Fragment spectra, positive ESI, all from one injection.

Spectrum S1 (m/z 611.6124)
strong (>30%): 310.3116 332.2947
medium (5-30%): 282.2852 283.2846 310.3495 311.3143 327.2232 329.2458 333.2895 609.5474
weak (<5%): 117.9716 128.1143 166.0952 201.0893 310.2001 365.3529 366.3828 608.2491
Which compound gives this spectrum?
Candidate ion formulas, none certain: C38H79N2O3+ 0.16. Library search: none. RT = 713 s

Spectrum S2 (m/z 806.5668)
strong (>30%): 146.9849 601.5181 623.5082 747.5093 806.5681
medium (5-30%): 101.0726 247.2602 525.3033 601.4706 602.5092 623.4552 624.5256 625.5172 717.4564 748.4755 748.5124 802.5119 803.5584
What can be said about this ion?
Ion formula probably C46H81NO8P+. RT = 711 s

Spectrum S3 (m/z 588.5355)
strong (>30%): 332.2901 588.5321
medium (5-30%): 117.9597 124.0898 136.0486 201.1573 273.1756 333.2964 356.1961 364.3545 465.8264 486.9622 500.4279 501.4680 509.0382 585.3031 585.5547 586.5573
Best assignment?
Likely formula C36H71NO3 ([M+Na]+, ion C36H71NNaO3+). This ion alone may not settle the call. RT = 706 s.
Peaks:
332.2901 C20H39NNaO+
501.4680 C34H61O2+
588.5321 C36H71NNaO3+ (precursor)

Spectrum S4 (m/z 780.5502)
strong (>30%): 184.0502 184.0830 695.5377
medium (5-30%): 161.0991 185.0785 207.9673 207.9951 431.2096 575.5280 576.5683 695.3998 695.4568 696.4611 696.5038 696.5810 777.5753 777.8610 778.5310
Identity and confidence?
Ion formula probably C44H79NO8P+. RT = 702 s

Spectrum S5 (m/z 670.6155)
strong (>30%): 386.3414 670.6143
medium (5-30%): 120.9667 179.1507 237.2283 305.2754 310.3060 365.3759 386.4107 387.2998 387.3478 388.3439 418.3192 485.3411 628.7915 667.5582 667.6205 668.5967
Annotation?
Ion formula probably C42H81NNaO3+. This ion alone may not settle the call. RT = 712 s.
Peaks:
365.3759 C25H49O+
386.3414 C24H45NNaO+
670.6143 C42H81NNaO3+ (precursor)

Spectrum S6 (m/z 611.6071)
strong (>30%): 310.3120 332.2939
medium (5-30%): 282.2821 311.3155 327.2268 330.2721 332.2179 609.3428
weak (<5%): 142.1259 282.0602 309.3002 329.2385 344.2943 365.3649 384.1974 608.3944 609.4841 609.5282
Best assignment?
Candidate ion formulas, none certain: C38H79N2O3+ 0.24. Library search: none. RT = 714 s

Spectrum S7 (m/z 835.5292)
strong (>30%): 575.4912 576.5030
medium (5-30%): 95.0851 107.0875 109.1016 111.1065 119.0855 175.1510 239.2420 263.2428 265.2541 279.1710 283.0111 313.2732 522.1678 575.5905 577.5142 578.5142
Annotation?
Likely the lipid PI 34:2 (C43H79O13P, [M+H]+). This scan alone may not settle the call. RT = 737 s.
Peaks:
95.0851 C7H11+
109.1016 C8H13+
119.0855 C9H11+
265.2541 C18H33O+
279.1710 C13H28O4P+
313.2732 C19H37O3+

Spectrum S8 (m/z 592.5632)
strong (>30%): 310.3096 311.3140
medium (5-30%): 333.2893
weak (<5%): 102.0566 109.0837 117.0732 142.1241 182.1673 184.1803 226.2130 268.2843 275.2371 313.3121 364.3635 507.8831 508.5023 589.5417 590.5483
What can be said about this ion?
Ion formula probably C38H74NO3+. RT = 728 s.
Structure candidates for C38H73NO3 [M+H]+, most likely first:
2-(octadecanoylamino)ethyl (Z)-octadec-9-enoate, CCCCCCCCC=CCCCCCCCC(=O)OCCNC(=O)CCCCCCCCCCCCCCCCC (0.13)
not listed (0.87)
Peaks:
310.3096 C20H40NO+
313.3121 C20H41O2+

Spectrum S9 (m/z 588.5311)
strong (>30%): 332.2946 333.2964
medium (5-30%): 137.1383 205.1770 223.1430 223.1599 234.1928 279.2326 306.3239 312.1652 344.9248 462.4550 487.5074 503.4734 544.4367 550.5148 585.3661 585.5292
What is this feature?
Composition C36H71NNaO3+; not identified further. This ion alone may not settle the call. RT = 707 s

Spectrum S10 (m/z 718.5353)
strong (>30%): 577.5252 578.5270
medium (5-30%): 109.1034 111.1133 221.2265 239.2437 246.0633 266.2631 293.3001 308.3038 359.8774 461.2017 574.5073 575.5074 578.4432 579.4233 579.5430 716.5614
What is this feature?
Composition C39H77NO8P+; not identified further. RT = 737 s

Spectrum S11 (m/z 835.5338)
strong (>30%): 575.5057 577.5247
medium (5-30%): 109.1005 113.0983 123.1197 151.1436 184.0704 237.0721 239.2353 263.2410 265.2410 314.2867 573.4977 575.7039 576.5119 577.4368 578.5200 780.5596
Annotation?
Likely formula C43H79O13P ([M+H]+, ion C43H80O13P+). RT = 738 s.
Peaks:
109.1005 C8H13+
239.2353 C16H31O+
575.5057 C37H67O4+
577.4368 C35H62O4P+

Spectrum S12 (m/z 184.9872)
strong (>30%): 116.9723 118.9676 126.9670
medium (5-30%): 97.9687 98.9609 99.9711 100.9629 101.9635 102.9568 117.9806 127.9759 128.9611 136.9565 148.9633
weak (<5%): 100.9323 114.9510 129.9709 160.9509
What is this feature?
Likely inorganic or metal-containing ion. RT = 742 s

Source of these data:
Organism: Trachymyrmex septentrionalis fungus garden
Mass spectrometer: maXis
Material: fungus garden
Method: C18 UHPLC, maXis Q-TOF ESI
Extract: DCM:MeOH 2:1
Title: 20180213 NSF FGA metadata MassIVE
